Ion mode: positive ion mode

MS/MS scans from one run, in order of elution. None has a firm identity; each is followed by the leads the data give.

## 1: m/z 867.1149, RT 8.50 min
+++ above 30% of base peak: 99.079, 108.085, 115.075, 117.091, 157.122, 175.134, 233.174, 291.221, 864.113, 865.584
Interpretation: Low-mass fragments fit 157.122 C9H17O2+, 117.091 C6H13O2+, 115.075 C6H11O2+. No confident formula. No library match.

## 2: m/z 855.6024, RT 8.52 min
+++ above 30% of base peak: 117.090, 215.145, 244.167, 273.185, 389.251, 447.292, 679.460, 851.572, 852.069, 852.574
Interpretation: No confident formula. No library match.

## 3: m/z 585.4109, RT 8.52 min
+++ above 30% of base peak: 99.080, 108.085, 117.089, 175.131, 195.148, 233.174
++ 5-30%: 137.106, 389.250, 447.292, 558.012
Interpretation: Low-mass fragments fit 137.106 C8H13N2+, 99.080 C6H11O+. No confident formula. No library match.

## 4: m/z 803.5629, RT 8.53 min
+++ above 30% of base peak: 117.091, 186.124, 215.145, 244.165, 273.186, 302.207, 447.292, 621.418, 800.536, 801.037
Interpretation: Low-mass fragments fit 117.091 C6H13O2+. No confident formula. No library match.

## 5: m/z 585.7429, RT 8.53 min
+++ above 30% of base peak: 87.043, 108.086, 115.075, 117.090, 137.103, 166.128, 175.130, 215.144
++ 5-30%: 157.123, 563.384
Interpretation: Low-mass fragments fit 117.090 C6H13O2+, 115.075 C6H11O2+, 87.043 C4H7O2+. No confident formula. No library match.

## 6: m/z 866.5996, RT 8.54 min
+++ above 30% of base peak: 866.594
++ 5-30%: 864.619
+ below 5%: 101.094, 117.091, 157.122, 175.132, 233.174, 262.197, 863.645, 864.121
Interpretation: Low-mass fragments fit 157.122 C9H17O2+. No confident formula. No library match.

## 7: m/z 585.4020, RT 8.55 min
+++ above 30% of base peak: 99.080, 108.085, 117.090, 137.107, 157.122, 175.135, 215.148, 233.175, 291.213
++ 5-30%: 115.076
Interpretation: Low-mass fragments fit 137.107 C8H13N2+, 117.090 C6H13O2+, 99.080 C6H11O+. No confident formula. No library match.

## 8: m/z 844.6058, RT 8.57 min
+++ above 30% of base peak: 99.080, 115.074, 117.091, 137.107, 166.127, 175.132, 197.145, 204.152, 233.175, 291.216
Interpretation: Low-mass fragments fit 137.107 C8H13N2+, 117.091 C6H13O2+, 99.080 C6H11O+. No confident formula. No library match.

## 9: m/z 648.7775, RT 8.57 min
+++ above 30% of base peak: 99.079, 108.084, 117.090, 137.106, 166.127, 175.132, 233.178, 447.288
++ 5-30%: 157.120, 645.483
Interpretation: Low-mass fragments fit 137.106 C8H13N2+. No confident formula. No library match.

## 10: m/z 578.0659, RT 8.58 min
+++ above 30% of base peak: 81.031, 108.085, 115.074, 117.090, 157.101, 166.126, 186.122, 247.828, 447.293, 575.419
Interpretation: No confident formula. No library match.

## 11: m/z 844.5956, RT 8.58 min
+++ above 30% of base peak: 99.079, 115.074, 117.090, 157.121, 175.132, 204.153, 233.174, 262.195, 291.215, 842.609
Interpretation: Low-mass fragments fit 117.090 C6H13O2+. No confident formula. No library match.

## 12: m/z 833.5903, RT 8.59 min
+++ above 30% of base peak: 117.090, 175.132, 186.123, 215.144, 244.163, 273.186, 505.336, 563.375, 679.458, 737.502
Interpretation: Low-mass fragments fit 117.090 C6H13O2+. No confident formula. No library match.

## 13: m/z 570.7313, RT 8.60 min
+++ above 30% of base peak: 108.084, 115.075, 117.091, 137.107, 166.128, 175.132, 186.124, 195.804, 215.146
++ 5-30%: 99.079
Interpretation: Low-mass fragments fit 137.107 C8H13N2+, 117.091 C6H13O2+, 115.075 C6H11O2+. No confident formula. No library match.

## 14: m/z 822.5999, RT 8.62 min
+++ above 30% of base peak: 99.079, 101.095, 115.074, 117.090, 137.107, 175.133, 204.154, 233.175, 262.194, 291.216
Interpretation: Ion formula probably C47H85NO8P+.
Peak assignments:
99.079 C6H11O+
101.095 C6H13O+
115.074 C6H11O2+
117.090 C6H13O2+
175.133 C9H19O3+
291.216 C15H31O5+

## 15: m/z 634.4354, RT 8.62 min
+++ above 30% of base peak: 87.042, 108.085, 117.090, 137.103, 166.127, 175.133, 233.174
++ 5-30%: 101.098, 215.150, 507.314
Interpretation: Low-mass fragments fit 117.090 C6H13O2+. No confident formula. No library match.

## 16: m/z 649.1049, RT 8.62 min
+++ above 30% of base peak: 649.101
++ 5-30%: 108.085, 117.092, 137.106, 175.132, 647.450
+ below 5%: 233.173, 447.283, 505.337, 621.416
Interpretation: Low-mass fragments fit 137.106 C8H13N2+. No confident formula. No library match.

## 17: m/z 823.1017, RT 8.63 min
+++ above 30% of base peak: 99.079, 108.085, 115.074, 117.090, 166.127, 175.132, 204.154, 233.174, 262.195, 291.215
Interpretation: No confident formula. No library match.

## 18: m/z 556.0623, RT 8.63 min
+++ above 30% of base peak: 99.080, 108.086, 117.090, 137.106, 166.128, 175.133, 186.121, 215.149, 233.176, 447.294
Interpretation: Low-mass fragments fit 99.080 C6H11O+. No confident formula. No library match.

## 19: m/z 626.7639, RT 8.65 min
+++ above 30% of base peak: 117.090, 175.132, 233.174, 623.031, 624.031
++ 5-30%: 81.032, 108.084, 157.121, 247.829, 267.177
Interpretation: No confident formula. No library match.

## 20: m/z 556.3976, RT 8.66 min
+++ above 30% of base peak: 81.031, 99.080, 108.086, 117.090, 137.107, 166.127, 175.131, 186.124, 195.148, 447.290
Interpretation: Low-mass fragments fit 137.107 C8H13N2+, 99.080 C6H11O+. No confident formula. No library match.

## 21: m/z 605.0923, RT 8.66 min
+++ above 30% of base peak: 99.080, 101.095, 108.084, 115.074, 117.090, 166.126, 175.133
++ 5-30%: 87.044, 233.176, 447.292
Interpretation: Low-mass fragments fit 99.080 C6H11O+, 87.044 C4H7O2+. No confident formula. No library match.

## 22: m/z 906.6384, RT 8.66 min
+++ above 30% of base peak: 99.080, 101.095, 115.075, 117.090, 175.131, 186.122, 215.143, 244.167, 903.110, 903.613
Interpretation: Low-mass fragments fit 115.075 C6H11O2+, 99.080 C6H11O+. No confident formula. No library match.

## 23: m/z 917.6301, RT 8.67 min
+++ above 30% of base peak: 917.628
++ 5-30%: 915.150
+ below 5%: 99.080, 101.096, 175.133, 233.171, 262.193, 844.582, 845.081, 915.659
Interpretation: Low-mass fragments fit 101.096 C6H13O+. No confident formula. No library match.

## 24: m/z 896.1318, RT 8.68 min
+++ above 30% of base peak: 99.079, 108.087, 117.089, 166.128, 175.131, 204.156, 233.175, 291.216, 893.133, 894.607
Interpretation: No confident formula. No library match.

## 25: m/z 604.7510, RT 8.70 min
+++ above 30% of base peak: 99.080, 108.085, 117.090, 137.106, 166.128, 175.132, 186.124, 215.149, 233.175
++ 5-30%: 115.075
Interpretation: Low-mass fragments fit 115.075 C6H11O2+, 99.080 C6H11O+. No confident formula. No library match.

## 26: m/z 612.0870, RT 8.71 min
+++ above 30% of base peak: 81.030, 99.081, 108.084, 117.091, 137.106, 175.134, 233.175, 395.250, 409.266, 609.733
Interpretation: Low-mass fragments fit 117.091 C6H13O2+, 99.081 C6H11O+. No confident formula. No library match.

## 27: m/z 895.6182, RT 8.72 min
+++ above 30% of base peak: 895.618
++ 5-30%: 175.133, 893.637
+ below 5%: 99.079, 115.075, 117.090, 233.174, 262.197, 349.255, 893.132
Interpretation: Low-mass fragments fit 117.090 C6H13O2+. No confident formula. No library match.

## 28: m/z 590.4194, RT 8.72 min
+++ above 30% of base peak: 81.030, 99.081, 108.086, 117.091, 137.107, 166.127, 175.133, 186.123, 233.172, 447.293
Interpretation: Low-mass fragments fit 137.107 C8H13N2+. No confident formula. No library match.

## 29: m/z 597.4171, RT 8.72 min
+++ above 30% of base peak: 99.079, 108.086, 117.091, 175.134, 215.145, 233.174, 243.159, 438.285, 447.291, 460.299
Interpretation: Low-mass fragments fit 117.091 C6H13O2+. No confident formula. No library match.

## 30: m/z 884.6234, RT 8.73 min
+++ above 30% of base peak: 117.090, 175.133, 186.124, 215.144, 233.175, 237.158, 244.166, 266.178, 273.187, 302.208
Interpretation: Low-mass fragments fit 117.090 C6H13O2+. No confident formula. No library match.

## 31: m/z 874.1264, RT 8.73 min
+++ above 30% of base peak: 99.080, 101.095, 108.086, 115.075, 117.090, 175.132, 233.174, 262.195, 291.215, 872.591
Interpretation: Tentatively Acetoacetyl-CoA, CC(=O)CC(=O)SCCNC(=O)CCNC(=O)C(O)C(C)(C)COP(=O)(O)OP(=O)(O)OCC1OC(n2cnc3c(N)ncnc32)C(O)C1OP(=O)(O)O or a related isomer (C25H40N7O18P3S, [M+Na]+). A better scan would help confirm this.
Possible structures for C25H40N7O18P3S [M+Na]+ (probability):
Acetoacetyl-CoA, CC(=O)CC(=O)SCCNC(=O)CCNC(=O)C(O)C(C)(C)COP(=O)(O)OP(=O)(O)OCC1OC(n2cnc3c(N)ncnc32)C(O)C1OP(=O)(O)O: 0.27
not listed: 0.73
Peak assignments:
99.080 C6H11O+
101.095 C6H13O+
115.075 C6H11O2+
117.090 C6H13O2+
175.132 C9H19O3+
233.174 C12H25O4+

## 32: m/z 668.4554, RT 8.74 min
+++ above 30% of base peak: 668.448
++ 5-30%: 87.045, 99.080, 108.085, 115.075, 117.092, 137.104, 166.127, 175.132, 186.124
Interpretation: Low-mass fragments fit 99.080 C6H11O+. No confident formula. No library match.

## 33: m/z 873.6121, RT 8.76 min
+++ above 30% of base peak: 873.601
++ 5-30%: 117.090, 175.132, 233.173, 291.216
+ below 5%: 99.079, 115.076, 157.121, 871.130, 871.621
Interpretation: Low-mass fragments fit 157.121 C9H17O2+. No confident formula. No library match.

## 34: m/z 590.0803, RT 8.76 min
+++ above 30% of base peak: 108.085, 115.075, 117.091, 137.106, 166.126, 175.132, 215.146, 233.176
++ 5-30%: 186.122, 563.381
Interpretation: Low-mass fragments fit 137.106 C8H13N2+, 117.091 C6H13O2+, 115.075 C6H11O2+. No confident formula. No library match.
